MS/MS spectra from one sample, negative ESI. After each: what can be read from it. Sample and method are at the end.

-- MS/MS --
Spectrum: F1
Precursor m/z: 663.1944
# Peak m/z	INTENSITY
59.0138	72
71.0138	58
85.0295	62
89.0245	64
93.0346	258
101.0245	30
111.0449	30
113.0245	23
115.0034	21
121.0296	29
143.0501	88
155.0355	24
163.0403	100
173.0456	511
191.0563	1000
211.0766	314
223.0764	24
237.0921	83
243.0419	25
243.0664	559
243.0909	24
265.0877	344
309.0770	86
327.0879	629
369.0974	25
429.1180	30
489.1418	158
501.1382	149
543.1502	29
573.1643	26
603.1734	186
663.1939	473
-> Mass differences fit C2H4O2 to 603.1734. Tentative formulas, best first: C31H35O16- (score 0.74, explains 96%). If right, neutral C31H36O16, [M-H]-. If C31H35O16-: main product ions: 603.1734 C29H31O14-, 489.1418 C24H25O11-, 327.0879 C18H15O6-, 309.0770 C18H13O5-, 265.0877 C17H13O3-, 243.0664 C14H11O4-, 237.0921 C16H13O2-, 211.0766 C14H11O2-, 191.0563 C7H11O6-, 173.0456 C7H9O5-, 163.0403 C9H7O3-, 143.0501 C10H7O-, 93.0346 C6H5O-, 89.0245 C3H5O3-, 85.0295 C4H5O2-, 71.0138 C3H3O2-, 59.0138 C2H3O2-. Collision energy 27.5.

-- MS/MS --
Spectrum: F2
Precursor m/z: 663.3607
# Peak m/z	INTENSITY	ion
59.0138	423	C2H3O2-
71.0138	321	C3H3O2-
78.9590	81
83.0136	27
85.0297	29
87.0088	106	C3H3O3-
89.0245	451	C3H5O3-
101.0244	204	C4H5O3-
113.0243	166	C5H5O3-
119.0347	169	C4H7O4-
134.1460	21
152.9961	40
161.0453	25
179.0564	46	C6H11O6-
279.2335	1000	C18H31O2-
293.2520	30
323.0991	189	C12H19O10-
341.1096	352	C12H21O11-
442.5355	24
499.3395	24
603.3395	862	C30H51O12- (loss of C2H4O2)
-> [M+CH3COO]- of C30H52O12; a weak lead is CCCCCC=CCC=CCCCCCCCC(=O)OCC1OC(OC2OC(CO)C(O)C(O)C2O)C(O)C(O)C1O or something close to it. Collision energy 27.5.
Possible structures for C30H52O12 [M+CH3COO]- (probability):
- CCCCCC=CCC=CCCCCCCCC(=O)OCC1OC(OC2(CO)OC(CO)C(O)C2O)C(O)C(O)C1O: 0.20
- CCCCCC=CCC=CCCCCCCCC(=O)OCC1OC(OC2OC(CO)C(O)C(O)C2O)C(O)C(O)C1O: 0.08
- CCCCCC=CCC=CCCCCCCCC(=O)OCC1OC(CO)(OC2OC(CO)C(O)C(O)C2O)C(O)C1O: 0.05
- CCCCCC=CCC=CCCCCCCCC(=O)OCC1(OC2OC(CO)C(O)C(O)C2O)OC(CO)C(O)C1O: 0.04
- something else: 0.63

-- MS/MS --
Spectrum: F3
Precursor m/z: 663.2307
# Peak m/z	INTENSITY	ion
59.0138	152	C2H3O2-
68.9982	101	C3HO2-
71.0137	68	C3H3O2-
87.0084	20
89.0245	90	C3H5O3-
101.0246	66	C4H5O3-
108.0218	65
113.0241	67	C5H5O3-
119.0350	32
123.0091	35
123.0451	161	C7H7O2-
149.0243	18
150.0319	52
161.0239	51	C9H5O3-
162.0316	40
163.0400	74	C9H7O3-
164.0480	108	C9H8O3-•
166.0264	17
177.0557	216	C10H9O3-
178.0272	218	C9H6O4-•
178.0626	19
179.0708	20
190.0276	199	C10H6O4-•
193.0507	349	C10H9O4-
205.0508	812	C11H9O4-
207.0293	20
223.0617	149	C11H11O5-
363.1086	45	C18H19O8-
369.0962	39
463.1624	38	C23H27O10-
469.1714	134	C22H29O11-
633.2179	21
663.2271	1000	precursor
-> Best ion formula, uncertain: C32H39O15-. Collision energy 27.5.

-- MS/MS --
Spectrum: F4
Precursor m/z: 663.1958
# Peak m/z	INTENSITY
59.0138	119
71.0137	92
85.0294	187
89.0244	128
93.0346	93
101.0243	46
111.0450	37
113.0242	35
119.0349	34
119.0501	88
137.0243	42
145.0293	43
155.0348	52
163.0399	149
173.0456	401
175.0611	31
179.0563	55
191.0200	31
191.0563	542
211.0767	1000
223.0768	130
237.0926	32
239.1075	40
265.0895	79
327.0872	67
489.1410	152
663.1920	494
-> By mass alone: 93.0346 C6H5O-, 89.0244 C3H5O3-, 85.0294 C4H5O2-, 71.0137 C3H3O2-, 59.0138 C2H3O2-. Collision energy 27.5.

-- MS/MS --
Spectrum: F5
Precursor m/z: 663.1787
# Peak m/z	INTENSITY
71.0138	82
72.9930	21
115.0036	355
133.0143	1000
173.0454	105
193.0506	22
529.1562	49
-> Tentative formulas, best first: C27H35O19- (score 0.79, explains 100%); C38H32O9P- (score 0.14, explains 100%). If right, neutral C27H36O19, [M-H]-. If C27H35O19-: peaks explained: 529.1562 C23H29O14-, 173.0454 C7H9O5-, 133.0143 C4H5O5-, 115.0036 C4H3O4-, 71.0138 C3H3O2-. Collision energy 27.5.

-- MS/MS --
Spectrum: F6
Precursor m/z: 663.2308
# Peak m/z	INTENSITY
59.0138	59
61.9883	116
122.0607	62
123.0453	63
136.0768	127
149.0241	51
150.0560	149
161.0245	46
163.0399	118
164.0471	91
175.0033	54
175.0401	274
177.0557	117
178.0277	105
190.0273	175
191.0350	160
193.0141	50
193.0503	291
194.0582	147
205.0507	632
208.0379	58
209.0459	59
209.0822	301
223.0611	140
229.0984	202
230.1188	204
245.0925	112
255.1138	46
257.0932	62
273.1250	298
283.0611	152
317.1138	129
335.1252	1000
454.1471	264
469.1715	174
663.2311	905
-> By mass alone: 136.0768 C8H10NO-, 123.0453 C7H7O2-, 59.0138 C2H3O2-. Tentative formulas, best first: C33H35N4O11- (score 0.10, explains 100%). Collision energy 27.5.

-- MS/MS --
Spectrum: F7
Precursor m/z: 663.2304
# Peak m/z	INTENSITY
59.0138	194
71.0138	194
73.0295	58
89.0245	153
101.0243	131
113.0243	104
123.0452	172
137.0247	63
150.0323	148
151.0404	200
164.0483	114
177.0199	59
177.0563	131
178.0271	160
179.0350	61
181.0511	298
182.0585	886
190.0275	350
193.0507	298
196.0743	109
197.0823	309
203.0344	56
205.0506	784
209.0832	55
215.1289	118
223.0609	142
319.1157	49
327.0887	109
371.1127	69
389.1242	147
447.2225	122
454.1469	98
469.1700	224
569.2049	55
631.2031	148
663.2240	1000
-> Mass differences fit CH4O to 631.2031. Tentative formulas, best first: C32H39O15- (score 0.85, explains 100%). If right, neutral C32H40O15, [M-H]-. If C32H39O15-: assigned ions: 631.2031 C31H35O14-, 569.2049 C30H33O11-, 469.1700 C22H29O11-, 389.1242 C20H21O8-, 371.1127 C20H19O7-, 327.0887 C18H15O6-, 223.0609 C11H11O5-, 215.1289 C11H19O4-, 205.0506 C11H9O4-, 203.0344 C11H7O4-, 197.0823 C10H13O4-, 193.0507 C10H9O4-, 181.0511 C9H9O4-, 179.0350 C9H7O4-, 177.0563 C10H9O3-, 177.0199 C9H5O4-, 151.0404 C8H7O3-, 137.0247 C7H5O3-, 123.0452 C7H7O2-, 113.0243 C5H5O3-, 101.0243 C4H5O3-, 89.0245 C3H5O3-, 73.0295 C3H5O2-, 71.0138 C3H3O2-, 59.0138 C2H3O2-. Collision energy 27.5.

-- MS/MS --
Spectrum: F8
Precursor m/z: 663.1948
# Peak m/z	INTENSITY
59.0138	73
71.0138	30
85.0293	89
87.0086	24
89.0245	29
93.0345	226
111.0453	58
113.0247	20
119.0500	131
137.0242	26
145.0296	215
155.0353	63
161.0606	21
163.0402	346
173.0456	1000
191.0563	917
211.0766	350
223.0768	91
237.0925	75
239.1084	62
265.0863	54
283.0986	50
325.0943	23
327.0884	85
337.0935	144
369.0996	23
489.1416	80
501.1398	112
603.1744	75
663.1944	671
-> Tentative formulas, best first: C31H35O16- (score 0.59, explains 100%). If right, neutral C31H36O16, [M-H]-. If C31H35O16-: main product ions: 603.1744 C29H31O14-, 501.1398 C25H25O11-, 489.1416 C24H25O11-, 337.0935 C16H17O8-, 327.0884 C18H15O6-, 283.0986 C17H15O4-, 265.0863 C17H13O3-, 239.1084 C16H15O2-, 237.0925 C16H13O2-, 223.0768 C15H11O2-, 211.0766 C14H11O2-, 191.0563 C7H11O6-, 173.0456 C7H9O5-, 163.0402 C9H7O3-, 155.0353 C7H7O4-, 145.0296 C9H5O2-, 119.0500 C8H7O-, 111.0453 C6H7O2-, 93.0345 C6H5O-, 85.0293 C4H5O2-, 59.0138 C2H3O2-. Collision energy 27.5.

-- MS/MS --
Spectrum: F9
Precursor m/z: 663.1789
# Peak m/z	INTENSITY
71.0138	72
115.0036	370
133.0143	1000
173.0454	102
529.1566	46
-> Tentative formulas, best first: C27H35O19- (score 0.77, explains 100%); C38H32O9P- (score 0.15, explains 100%). If right, neutral C27H36O19, [M-H]-. If C27H35O19-: main product ions: 529.1566 C23H29O14-, 173.0454 C7H9O5-, 133.0143 C4H5O5-, 115.0036 C4H3O4-, 71.0138 C3H3O2-. Collision energy 27.5.

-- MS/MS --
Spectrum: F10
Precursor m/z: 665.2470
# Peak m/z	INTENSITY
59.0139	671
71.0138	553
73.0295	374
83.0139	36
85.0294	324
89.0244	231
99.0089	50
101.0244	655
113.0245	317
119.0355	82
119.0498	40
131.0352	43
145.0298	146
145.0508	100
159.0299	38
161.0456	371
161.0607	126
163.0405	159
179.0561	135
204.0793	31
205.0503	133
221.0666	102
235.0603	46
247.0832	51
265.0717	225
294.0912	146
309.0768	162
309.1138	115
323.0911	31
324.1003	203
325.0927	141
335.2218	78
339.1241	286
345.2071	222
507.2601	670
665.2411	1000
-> By mass alone: 145.0508 C6H9O4-, 131.0352 C5H7O4-, 113.0245 C5H5O3-, 101.0244 C4H5O3-, 99.0089 C4H3O3-, 89.0244 C3H5O3-, 85.0294 C4H5O2-, 83.0139 C4H3O2-, 73.0295 C3H5O2-, 71.0138 C3H3O2-, 59.0139 C2H3O2-. Tentative formulas, best first: C32H41O15- (score 0.41, explains 100%). Collision energy 27.5.

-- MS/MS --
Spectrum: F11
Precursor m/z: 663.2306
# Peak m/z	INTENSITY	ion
137.0245	85	C7H5O3-
147.0451	30
151.0401	303	C8H7O3-
153.0552	46	C8H9O3-
161.0244	38
164.0480	26
166.0268	44
174.0319	26
175.0399	34
181.0508	409	C9H9O4-
182.0586	1000	C9H10O4-•
196.0742	169	C10H12O4-•
197.0820	515	C10H13O4-
205.0503	38
206.0587	26
211.0975	39
221.0823	35
244.0746	28
251.0919	26
253.0497	33
281.0457	39
297.0409	77	C16H9O6-
309.0424	50
312.0633	61
319.1191	115	C17H19O6-
327.0878	124	C18H15O6-
329.0668	31
329.1031	28
359.1134	71	C19H19O7-
371.1144	117	C20H19O7-
373.1302	39
389.1251	151	C20H21O8-
555.1879	41	C29H31O11-
569.2025	69	C30H33O11- (loss of C2H6O4)
587.2174	61
631.2045	262	C31H35O14- (loss of CH4O)
-> Best ion formula, uncertain: C32H39O15-. Collision energy 27.5.

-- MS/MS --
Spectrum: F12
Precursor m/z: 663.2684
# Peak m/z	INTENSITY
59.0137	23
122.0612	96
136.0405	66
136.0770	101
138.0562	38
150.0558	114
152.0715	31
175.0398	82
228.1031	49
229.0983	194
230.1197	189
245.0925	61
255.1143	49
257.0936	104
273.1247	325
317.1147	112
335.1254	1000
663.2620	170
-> By mass alone: 136.0770 C8H10NO-, 122.0612 C7H8NO-. Collision energy 27.5.

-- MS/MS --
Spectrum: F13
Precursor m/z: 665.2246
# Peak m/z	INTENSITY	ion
59.0137	70	C2H3O2-
89.0242	29
96.9601	107
117.0345	120	C8H5O-
119.0502	219	C8H7O-
145.0295	1000	C9H5O2-
161.0608	120	C10H9O2-
163.0400	324	C9H7O3-
177.0562	43	C10H9O3-
205.0503	125	C11H9O4-
235.0611	28
265.0717	85	C13H13O6-
665.2241	666	precursor
-> C35H37O13-; most likely C35H38O13 as [M-H]-. No structure assigned. Collision energy 27.5.

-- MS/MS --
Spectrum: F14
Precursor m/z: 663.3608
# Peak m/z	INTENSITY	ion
59.0138	424	C2H3O2-
70.9834	25
71.0137	303	C3H3O2-
78.9589	65
83.0139	57	C4H3O2-
87.0086	54	C3H3O3-
89.0244	598	C3H5O3-
98.9807	27
101.0243	209	C4H5O3-
113.0242	252	C5H5O3-
119.0348	213	C4H7O4-
143.0350	36
152.9957	57
161.0459	33
179.0563	63	C6H11O6-
279.2328	758	C18H31O2-
323.0996	227	C12H19O10-
341.1089	1000	C12H21O11-
603.3400	311	C30H51O12- (loss of C2H4O2)
629.2612	30
-> [M+CH3COO]- of C30H52O12; a weak lead is CCCCCC=CCC=CCCCCCCCC(=O)OCC1OC(OC2OC(CO)C(O)C(O)C2O)C(O)C(O)C1O or something close to it. Collision energy 27.5.
Possible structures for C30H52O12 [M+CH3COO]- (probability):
- CCCCCC=CCC=CCCCCCCCC(=O)OCC1OC(OC2(CO)OC(CO)C(O)C2O)C(O)C(O)C1O: 0.20
- CCCCCC=CCC=CCCCCCCCC(=O)OCC1OC(OC2OC(CO)C(O)C(O)C2O)C(O)C(O)C1O: 0.08
- CCCCCC=CCC=CCCCCCCCC(=O)OCC1OC(CO)(OC2OC(CO)C(O)C(O)C2O)C(O)C1O: 0.05
- CCCCCC=CCC=CCCCCCCCC(=O)OCC1(OC2OC(CO)C(O)C(O)C2O)OC(CO)C(O)C1O: 0.04
- something else: 0.63

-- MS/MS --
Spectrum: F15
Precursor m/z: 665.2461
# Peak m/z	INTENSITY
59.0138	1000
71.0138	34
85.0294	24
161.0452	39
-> By mass alone: 59.0138 C2H3O2-. Tentative formulas, best first: C32H41O15- (score 0.81, explains 100%). If right, neutral C32H42O15, [M-H]-. Collision energy 27.5.

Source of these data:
Organism listed for the study: Coptis chinensis
Acquired on: Q Exactive
Dataset: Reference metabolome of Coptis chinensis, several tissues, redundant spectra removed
